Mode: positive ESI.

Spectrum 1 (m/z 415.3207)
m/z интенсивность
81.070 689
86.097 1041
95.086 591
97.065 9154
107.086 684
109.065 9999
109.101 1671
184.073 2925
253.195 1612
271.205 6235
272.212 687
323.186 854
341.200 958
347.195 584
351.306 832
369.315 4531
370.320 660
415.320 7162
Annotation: Losses from the precursor: CH2O2 to 369.315. Small ions: 109.101 C8H13+, 109.065 C7H9O+, 107.086 C8H11+, 95.086 C7H11+, 86.097 C5H12N+, 81.070 C6H9+. Retention time: 7.5 min.

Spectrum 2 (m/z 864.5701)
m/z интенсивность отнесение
57.070 431 C4H9+
67.055 354
71.086 253
81.070 466 C6H9+
83.086 267
85.101 266
86.097 3798 C5H12N+
95.086 435 C7H11+
105.070 238
107.085 244
125.000 472
135.960 212
146.982 3982 C2H5NaO4P+
184.074 9999
526.318 249
571.297 230
603.534 834
759.832 263
Annotation: Best ion formula, uncertain: C46H84NNaO10P+. This ion alone may not settle the call. (p = 0.70). Retention time: 7.5 min.

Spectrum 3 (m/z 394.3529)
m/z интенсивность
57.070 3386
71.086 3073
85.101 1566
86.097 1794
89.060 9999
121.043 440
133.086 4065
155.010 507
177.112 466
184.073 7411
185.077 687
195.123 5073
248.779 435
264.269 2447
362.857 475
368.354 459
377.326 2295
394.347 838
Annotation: Losses from the precursor: NH3 to 377.326. Small ions: 133.086 C6H13O3+, 89.060 C4H9O2+, 86.097 C5H12N+, 85.101 C6H13+, 71.086 C5H11+, 57.070 C4H9+. Possible markers: 133.086 (polyethylene glycol unit), 89.060 (polyethylene glycol unit). Retention time: 7.6 min.

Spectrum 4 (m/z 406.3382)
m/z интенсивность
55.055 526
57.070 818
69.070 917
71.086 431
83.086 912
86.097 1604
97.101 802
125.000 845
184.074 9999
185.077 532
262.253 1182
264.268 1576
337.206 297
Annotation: Small ions: 97.101 C7H13+, 86.097 C5H12N+, 83.086 C6H11+, 69.070 C5H9+, 57.070 C4H9+, 55.055 C4H7+. Retention time: 7.9 min.

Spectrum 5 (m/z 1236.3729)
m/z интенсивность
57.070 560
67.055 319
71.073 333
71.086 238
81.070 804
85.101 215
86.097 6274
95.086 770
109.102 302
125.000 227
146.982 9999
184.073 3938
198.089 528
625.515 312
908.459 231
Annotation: Small ions: 95.086 C7H11+, 86.097 C5H12N+, 81.070 C6H9+, 57.070 C4H9+. Retention time: 8.1 min.
